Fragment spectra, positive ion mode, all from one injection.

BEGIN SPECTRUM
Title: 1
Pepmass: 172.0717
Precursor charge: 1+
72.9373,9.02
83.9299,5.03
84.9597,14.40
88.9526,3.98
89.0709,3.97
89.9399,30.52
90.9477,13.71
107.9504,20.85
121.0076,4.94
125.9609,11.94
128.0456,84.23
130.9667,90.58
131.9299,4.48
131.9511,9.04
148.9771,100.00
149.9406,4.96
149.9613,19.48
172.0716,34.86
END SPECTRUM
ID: Ion formula C6H10N3O3+; adduct and structure open. Much of the strong signal is not assigned to this ion. RT = 548 s

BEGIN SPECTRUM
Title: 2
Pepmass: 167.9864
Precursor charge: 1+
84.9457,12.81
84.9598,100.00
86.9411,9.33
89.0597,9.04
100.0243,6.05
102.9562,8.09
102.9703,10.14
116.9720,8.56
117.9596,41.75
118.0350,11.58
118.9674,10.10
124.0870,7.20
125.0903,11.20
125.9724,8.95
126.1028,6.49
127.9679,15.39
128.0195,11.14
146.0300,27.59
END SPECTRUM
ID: Reads as inorganic or metal-containing ion. Estimated probability 0.80. RT = 499 s

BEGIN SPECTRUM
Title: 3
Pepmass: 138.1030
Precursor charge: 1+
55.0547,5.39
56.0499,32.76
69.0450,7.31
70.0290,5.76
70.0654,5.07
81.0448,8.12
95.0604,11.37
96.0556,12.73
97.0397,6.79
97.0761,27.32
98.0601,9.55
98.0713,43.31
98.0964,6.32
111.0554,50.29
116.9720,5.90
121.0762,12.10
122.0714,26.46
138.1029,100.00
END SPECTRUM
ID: Ion formula C7H12N3+; adduct and structure open. Estimated probability 0.96. RT = 492 s.
Annotated peaks: m/z 138.1029 C7H12N3+ precursor | m/z 122.0714 C6H8N3+ (CH4 lost) | m/z 121.0762 C7H9N2+ (NH3 lost) | m/z 98.0964 C6H12N+ (CN2 lost) | m/z 98.0713 C4H8N3+ (C3H4 lost) | m/z 97.0761 C5H9N2+ (C2H3N lost) | m/z 96.0556 C4H6N3+ (C3H6 lost) | m/z 95.0604 C5H7N2+ (C2H5N lost) | m/z 81.0448 C4H5N2+ (C3H7N lost) | m/z 70.0654 C4H8N+ (C3H4N2 lost) | m/z 69.0450 C3H5N2+ (C4H7N lost) | m/z 56.0499 C3H6N+ (C4H6N2 lost) | m/z 55.0547 C4H7+ (C3H5N3 lost)

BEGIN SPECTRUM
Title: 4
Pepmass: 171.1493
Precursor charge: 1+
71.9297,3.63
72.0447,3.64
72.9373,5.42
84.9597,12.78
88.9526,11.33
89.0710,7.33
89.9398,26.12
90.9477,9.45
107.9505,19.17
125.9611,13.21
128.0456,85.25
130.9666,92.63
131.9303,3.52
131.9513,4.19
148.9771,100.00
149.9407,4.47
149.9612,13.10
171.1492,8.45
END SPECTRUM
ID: Tentative composition C9H19N2O+. Much of the strong signal is not assigned to this ion. RT = 545 s

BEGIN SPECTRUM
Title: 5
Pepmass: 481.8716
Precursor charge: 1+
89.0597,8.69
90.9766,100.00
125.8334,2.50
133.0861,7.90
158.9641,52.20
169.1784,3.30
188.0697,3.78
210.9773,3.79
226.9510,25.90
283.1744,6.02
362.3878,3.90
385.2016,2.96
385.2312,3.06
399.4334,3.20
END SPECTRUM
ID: Reads as inorganic or metal-containing ion. Estimated probability 0.80. RT = 497 s

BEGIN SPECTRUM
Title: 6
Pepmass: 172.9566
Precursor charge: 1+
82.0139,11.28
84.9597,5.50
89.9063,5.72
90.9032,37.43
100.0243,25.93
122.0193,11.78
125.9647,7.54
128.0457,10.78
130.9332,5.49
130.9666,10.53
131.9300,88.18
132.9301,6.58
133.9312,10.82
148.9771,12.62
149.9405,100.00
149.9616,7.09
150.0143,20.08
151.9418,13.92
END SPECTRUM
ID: Reads as inorganic or metal-containing ion. Estimated probability 0.80. RT = 502 s

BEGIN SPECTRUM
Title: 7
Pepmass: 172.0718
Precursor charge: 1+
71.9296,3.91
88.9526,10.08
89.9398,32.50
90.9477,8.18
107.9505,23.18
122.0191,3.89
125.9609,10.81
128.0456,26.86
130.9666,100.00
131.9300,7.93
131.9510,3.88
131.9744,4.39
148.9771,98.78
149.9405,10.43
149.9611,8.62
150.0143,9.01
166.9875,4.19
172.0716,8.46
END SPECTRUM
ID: Ion formula C6H10N3O3+; adduct and structure open. Much of the strong signal is not assigned to this ion. RT = 516 s

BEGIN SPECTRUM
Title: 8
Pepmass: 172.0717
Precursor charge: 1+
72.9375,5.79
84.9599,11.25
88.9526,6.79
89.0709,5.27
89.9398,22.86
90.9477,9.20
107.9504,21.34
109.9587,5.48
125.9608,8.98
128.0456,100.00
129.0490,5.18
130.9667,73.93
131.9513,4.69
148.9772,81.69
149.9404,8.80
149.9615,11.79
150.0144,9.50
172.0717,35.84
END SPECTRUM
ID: [M+H]+ of C6H9N3O3, probably Metronidazole, Cc1ncc([N+](=O)[O-])n1CCO. Much of the strong signal is not assigned to this ion. RT = 591 s

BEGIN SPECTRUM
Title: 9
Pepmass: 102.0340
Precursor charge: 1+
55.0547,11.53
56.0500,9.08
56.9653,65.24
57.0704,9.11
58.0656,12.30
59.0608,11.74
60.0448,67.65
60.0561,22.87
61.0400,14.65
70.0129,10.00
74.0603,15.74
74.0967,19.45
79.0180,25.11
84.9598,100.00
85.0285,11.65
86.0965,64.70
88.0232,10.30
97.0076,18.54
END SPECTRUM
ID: Unassigned. RT = 540 s

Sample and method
Source: Homo sapiens
Acquired on: Q Exactive
Study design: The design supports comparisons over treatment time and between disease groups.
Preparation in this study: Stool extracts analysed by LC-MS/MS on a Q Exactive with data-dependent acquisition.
Material: feces
Clinical group: Crohn's disease
Time: week 2
Study: Untargeted Metabolomics Samples UCSD
Keywords: untargeted metabolomics, LCMS
